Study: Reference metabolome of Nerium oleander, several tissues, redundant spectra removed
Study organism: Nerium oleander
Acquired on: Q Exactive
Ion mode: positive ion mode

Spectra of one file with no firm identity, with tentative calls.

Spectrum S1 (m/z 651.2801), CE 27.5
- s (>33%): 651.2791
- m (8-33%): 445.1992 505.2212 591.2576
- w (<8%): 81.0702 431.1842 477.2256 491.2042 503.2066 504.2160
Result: Best ion formula, uncertain: C37H39N4O7+. Estimated probability 0.79.
Peak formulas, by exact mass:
- m/z 81.0702 C6H9+
- m/z 431.1842 C27H27O5+
- m/z 477.2256 C29H33O6+
- m/z 504.2160 C33H30NO4+
- m/z 591.2576 C35H35N4O5+ (C2H4O2 lost)
- m/z 651.2791 C37H39N4O7+ precursor

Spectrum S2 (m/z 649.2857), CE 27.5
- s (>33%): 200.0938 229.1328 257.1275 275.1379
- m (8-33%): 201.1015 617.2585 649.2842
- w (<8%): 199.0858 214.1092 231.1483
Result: Mass differences fit CH4O to 617.2585. Formula candidates: C34H41N4O9+ (94% of fragment height). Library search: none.

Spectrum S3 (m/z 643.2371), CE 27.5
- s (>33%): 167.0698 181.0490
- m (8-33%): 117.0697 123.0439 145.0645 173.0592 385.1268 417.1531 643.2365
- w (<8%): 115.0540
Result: Likely formula C33H38O13 ([M+H]+, ion C33H39O13+). Estimated probability 0.74.
Peak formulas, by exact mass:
- m/z 115.0540 C9H7+
- m/z 117.0697 C9H9+
- m/z 123.0439 C7H7O2+
- m/z 145.0645 C10H9O+
- m/z 167.0698 C9H11O3+
- m/z 173.0592 C11H9O2+
- m/z 181.0490 C9H9O4+
- m/z 385.1268 C21H21O7+
- m/z 417.1531 C22H25O8+
- m/z 643.2365 C33H39O13+ precursor

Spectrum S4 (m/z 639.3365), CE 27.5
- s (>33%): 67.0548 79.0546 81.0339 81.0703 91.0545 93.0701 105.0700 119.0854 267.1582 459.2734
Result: Best ion formula, uncertain: C33H51O12+. Estimated probability 0.81.
Peak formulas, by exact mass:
- m/z 67.0548 C5H7+
- m/z 79.0546 C6H7+
- m/z 81.0339 C5H5O+
- m/z 81.0703 C6H9+
- m/z 91.0545 C7H7+
- m/z 93.0701 C7H9+
- m/z 105.0700 C8H9+
- m/z 119.0854 C9H11+
- m/z 267.1582 C15H23O4+
- m/z 459.2734 C27H39O6+

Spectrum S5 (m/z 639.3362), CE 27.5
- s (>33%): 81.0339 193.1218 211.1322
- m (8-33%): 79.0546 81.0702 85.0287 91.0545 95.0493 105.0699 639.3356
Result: Best ion formula, uncertain: C33H51O12+. Estimated probability 0.81.
Peak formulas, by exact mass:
- m/z 79.0546 C6H7+
- m/z 81.0339 C5H5O+
- m/z 81.0702 C6H9+
- m/z 85.0287 C4H5O2+
- m/z 91.0545 C7H7+
- m/z 95.0493 C6H7O+
- m/z 105.0699 C8H9+
- m/z 193.1218 C12H17O2+
- m/z 211.1322 C12H19O3+
- m/z 639.3356 C33H51O12+ precursor

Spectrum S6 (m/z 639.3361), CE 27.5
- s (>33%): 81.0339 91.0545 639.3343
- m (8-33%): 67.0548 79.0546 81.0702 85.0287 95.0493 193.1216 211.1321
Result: Best ion formula, uncertain: C33H51O12+. Estimated probability 0.81.
Peak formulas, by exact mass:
- m/z 67.0548 C5H7+
- m/z 79.0546 C6H7+
- m/z 81.0339 C5H5O+
- m/z 81.0702 C6H9+
- m/z 85.0287 C4H5O2+
- m/z 91.0545 C7H7+
- m/z 95.0493 C6H7O+
- m/z 193.1216 C12H17O2+
- m/z 211.1321 C12H19O3+
- m/z 639.3343 C33H51O12+ precursor

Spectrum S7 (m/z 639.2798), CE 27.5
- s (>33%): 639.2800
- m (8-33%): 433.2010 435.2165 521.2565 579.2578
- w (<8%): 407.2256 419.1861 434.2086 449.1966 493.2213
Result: Best ion formula, uncertain: C36H39N4O7+. Estimated probability 0.63.
Peak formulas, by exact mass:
- m/z 521.2565 C34H35NO4+•
- m/z 579.2578 C34H35N4O5+ (C2H4O2 lost)
- m/z 639.2800 C36H39N4O7+ precursor
Possible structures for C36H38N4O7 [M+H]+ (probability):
- CCC1=C(C)C2=NC1=CC1=NC3=C(C4=NC(=CC5=NC(=C2)C(C)=C5C)C(C)C4CCC(=O)OC)C(OC)(C(=O)OC)OC(=O)C3=C1C (in silico): 0.06
- C=CC1=C(C)C2=CC3=NC(=C(C)C3=CO)C=C3NC(=C(CC(=O)OC)C4=NC(=CC1=N2)C(C)=C4C(=O)OC)C(CCC(=O)OC)C3C: 0.04
- something else: 0.90

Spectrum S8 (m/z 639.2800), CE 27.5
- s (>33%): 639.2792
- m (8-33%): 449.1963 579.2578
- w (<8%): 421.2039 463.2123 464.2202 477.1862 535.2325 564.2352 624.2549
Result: Likely formula C36H38N4O7 ([M+H]+, ion C36H39N4O7+). Class: Tetrapyrroles and derivatives. Estimated probability 0.81.
Peak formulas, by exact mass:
- m/z 421.2039 C29H27NO2+•
- m/z 535.2325 C32H31N4O4+
- m/z 564.2352 C33H32N4O5+•
- m/z 579.2578 C34H35N4O5+ (C2H4O2 lost)
- m/z 639.2792 C36H39N4O7+ precursor
